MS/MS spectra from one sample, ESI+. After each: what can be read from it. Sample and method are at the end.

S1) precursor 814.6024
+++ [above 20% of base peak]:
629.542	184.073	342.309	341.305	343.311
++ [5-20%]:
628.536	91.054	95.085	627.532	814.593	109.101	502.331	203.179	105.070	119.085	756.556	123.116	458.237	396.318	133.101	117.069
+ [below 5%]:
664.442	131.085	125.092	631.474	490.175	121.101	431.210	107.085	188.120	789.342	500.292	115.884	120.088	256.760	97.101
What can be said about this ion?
Low-mass fragments fit 133.101 C10H13+, 123.116 C9H15+, 109.101 C8H13+, 105.070 C8H9+, 95.085 C7H11+, 91.054 C7H7+. It comes off at 1057 s.

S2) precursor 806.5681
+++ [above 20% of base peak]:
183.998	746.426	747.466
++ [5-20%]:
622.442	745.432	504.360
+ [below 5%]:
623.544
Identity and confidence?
Best ion formula, uncertain: C46H81NO8P+. It comes off at 1083 s.

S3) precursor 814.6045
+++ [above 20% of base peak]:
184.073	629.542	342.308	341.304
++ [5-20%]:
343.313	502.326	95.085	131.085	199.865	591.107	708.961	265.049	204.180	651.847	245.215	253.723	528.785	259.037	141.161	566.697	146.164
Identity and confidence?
Low-mass fragments fit 131.085 C10H11+, 95.085 C7H11+. It comes off at 1067 s.

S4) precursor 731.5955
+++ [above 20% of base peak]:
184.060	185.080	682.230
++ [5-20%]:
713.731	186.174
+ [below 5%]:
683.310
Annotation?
Best ion formula, uncertain: C41H82N2O6P+. The selected precursor is its M+2 isotope peak. It comes off at 1123 s.

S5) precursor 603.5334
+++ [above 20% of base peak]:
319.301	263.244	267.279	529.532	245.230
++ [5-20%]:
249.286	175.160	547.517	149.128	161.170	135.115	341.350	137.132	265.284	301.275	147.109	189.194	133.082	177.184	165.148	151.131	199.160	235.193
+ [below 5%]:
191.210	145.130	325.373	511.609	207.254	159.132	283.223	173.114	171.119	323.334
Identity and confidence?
Best ion formula, uncertain: C39H71O4+. It comes off at 1041 s.

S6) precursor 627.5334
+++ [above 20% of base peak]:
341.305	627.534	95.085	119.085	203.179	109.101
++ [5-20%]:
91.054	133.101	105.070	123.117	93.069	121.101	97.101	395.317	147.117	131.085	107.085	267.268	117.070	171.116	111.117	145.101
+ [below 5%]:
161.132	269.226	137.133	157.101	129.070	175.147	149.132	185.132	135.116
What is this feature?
Best ion formula, uncertain: C41H71O4+. It comes off at 1036 s.
Fragment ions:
  627.534 C41H71O4+ precursor
  395.317 C24H43O4+
  341.305 C21H41O3+
  269.226 C20H29+
  267.268 C18H35O+
  203.179 C15H23+
  171.116 C13H15+
  161.132 C12H17+
  157.101 C12H13+
  147.117 C11H15+
  145.101 C11H13+
  137.133 C10H17+
  133.101 C10H13+
  131.085 C10H11+
  129.070 C10H9+
  123.117 C9H15+
  121.101 C9H13+
  119.085 C9H11+
  117.070 C9H9+
  111.117 C8H15+
  109.101 C8H13+
  107.085 C8H11+
  105.070 C8H9+
  97.101 C7H13+
  95.085 C7H11+
  93.069 C7H9+
  91.054 C7H7+

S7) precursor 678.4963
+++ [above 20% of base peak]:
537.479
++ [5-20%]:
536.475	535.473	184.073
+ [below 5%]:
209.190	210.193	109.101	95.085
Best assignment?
Best ion formula, uncertain: C36H71NO8P+. The selected precursor is its M+2 isotope peak. It comes off at 1091 s.

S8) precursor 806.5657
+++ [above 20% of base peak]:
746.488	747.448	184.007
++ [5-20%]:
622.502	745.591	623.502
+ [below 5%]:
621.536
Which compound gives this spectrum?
Best ion formula, uncertain: C46H81NO8P+. A better scan would help confirm this. It comes off at 1064 s.
Fragment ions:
  746.488 C43H71O8P+•

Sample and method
Organism: Homo sapiens
Instrument: LTQ Velos ETD
Method: LC-MS/MS lipidomics positive mode
Clinical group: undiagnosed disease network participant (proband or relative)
Material: blood plasma
Study: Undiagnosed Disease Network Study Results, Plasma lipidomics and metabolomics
